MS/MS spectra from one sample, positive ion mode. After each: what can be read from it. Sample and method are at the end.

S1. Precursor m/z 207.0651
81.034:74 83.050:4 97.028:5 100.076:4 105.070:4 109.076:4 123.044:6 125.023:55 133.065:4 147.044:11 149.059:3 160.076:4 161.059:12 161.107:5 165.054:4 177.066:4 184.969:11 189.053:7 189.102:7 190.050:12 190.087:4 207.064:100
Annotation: Ranked ion formulas (unconfirmed): C11H11O4+ 0.95. If C11H11O4+: main product ions: 165.054 C9H9O3+, 161.059 C10H9O2+, 149.059 C9H9O2+, 147.044 C9H7O2+, 133.065 C9H9O+, 125.023 C6H5O3+, 123.044 C7H7O2+, 105.070 C8H9+, 97.028 C5H5O2+, 83.050 C5H7O+, 81.034 C5H5O+. Mass differences fit CH2O2 to 161.059, C2H4O2 to 147.044. Observed at 0.9 min.

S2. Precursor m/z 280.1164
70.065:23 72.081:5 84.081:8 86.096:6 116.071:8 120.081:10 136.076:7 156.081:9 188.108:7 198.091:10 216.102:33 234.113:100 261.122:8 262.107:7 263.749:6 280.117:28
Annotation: C14H18NO5+; most likely C14H17NO5 as [M+H]+. No structure assigned. Observed at 0.9 min.
Assigned peaks: 70.065 = C4H8N+; 72.081 = C4H10N+; 84.081 = C5H10N+; 86.096 = C5H12N+; 116.071 = C5H10NO2+; 120.081 = C8H10N+; 136.076 = C8H10NO+; 156.081 = C11H10N+; 188.108 = C12H14NO+ (loss of C2H4O4); 198.091 = C13H12NO+ (loss of CH6O4); 216.102 = C13H14NO2+ (loss of CH2O2 + H2O); 234.113 = C13H16NO3+ (loss of CH2O2); 262.107 = C14H16NO4+ (loss of H2O); 280.117 = precursor

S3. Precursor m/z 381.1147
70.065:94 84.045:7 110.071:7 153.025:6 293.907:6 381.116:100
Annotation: Ranked ion formulas (unconfirmed): C17H22ClN4O2S+ 0.23. By mass alone: 110.071 C5H8N3+, 84.045 C4H6NO+, 70.065 C4H8N+. Commonly read as 70.065 (proline immonium), though other structures fit. Observed at 1.0 min.

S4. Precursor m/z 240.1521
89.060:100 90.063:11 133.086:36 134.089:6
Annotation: [M+H]+ of C10H22O6, probably pentaethylene glycol, OCCOCCOCCOCCOCCO. Likely class: Organooxygen compounds. The selected precursor is its M+1 isotope peak. Observed at 1.0 min.

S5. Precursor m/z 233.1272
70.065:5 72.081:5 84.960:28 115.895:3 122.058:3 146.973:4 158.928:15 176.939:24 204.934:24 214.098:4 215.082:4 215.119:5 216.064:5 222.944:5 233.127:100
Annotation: By mass alone: 72.081 C4H10N+, 70.065 C4H8N+. Commonly read as 70.065 (proline immonium), though other structures fit. Observed at 1.1 min.

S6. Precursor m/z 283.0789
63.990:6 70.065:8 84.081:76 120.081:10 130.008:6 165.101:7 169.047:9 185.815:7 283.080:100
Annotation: By mass alone: 120.081 C8H10N+, 70.065 C4H8N+. Observed at 1.1 min.

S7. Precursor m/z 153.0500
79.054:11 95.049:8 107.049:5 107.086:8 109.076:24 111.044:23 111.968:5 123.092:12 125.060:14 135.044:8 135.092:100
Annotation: By mass alone: 79.054 C6H7+. Observed at 1.2 min.

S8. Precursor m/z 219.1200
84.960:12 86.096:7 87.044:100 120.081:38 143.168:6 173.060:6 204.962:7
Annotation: By mass alone: 120.081 C8H10N+, 86.096 C5H12N+. Commonly read as 120.081 (phenylalanine immonium), though other structures fit. Observed at 1.2 min.

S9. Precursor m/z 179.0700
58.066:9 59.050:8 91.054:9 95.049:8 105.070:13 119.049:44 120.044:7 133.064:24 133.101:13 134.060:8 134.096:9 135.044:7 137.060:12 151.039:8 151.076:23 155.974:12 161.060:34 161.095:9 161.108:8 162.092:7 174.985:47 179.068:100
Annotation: Mass differences fit H2O to 161.060, CO to 151.076, CH2O2 to 133.064, C2H4O2 to 119.049. By mass alone: 105.070 C8H9+, 95.049 C6H7O+, 91.054 C7H7+, 59.050 C3H7O+, 58.066 C3H8N+. Commonly read as 91.054 (benzyl or tropylium), though other structures fit. Observed at 1.2 min.

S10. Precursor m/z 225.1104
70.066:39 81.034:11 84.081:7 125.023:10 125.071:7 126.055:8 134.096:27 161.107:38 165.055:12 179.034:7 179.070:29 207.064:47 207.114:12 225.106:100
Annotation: By mass alone: 161.107 C10H13N2+, 134.096 C9H12N+, 125.023 C6H5O3+, 84.081 C5H10N+, 81.034 C5H5O+, 70.066 C4H8N+. Commonly read as 84.081 (lysine or pipecolate immonium), 70.066 (proline immonium), though other structures fit. Observed at 1.2 min.

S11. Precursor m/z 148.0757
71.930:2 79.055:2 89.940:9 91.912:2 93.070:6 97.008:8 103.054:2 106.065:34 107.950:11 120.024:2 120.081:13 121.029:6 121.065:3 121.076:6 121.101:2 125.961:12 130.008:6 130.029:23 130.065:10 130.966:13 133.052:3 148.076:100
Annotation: Ion formula C9H10NO+; adduct and structure open. Observed at 1.4 min.

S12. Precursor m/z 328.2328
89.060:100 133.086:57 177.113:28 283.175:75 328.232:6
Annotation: [M+NH4]+ of C14H30O7; best candidate, uncertain: CCOCCOCCOCCOCCOCCOCCO. Likely class: Organooxygen compounds. Observed at 1.7 min.
Assigned peaks: 89.060 = C4H9O2+; 133.086 = C6H13O3+; 177.113 = C8H17O4+; 283.175 = C12H27O7+ (loss of C2H7N); 328.232 = precursor
Structure candidates for C14H30O7 [M+NH4]+, most likely first: CCOCCOCCOCCOCCOCCOCCO 0.63; something else 0.37

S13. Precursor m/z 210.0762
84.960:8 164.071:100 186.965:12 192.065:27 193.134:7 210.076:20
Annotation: C10H12NO4+; most likely C10H11NO4 as [M+H]+. No structure assigned. Observed at 1.7 min.
Assigned peaks: 164.071 = C9H10NO2+ (loss of CH2O2); 192.065 = C10H10NO3+ (loss of H2O); 210.076 = precursor

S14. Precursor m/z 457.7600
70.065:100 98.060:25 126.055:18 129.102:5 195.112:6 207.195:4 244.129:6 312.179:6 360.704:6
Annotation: By mass alone: 129.102 C6H13N2O+, 126.055 C6H8NO2+, 98.060 C5H8NO+, 70.065 C4H8N+. Commonly read as 70.065 (proline immonium), though other structures fit. Observed at 1.9 min.

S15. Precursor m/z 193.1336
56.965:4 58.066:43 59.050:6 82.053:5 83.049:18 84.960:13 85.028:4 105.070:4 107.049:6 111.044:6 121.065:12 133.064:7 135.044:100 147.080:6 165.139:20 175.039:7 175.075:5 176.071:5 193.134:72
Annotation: Best ion formula, uncertain: C11H17N2O+. This ion alone may not settle the call. Observed at 2.0 min.

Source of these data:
Organism: Homo sapiens
Instrument: Q Exactive
Time: 16:00 h
Extract: 80% methanol
Material: saliva
Title: SEED - Saliva Dataset
Keywords: saliva, human, SEED
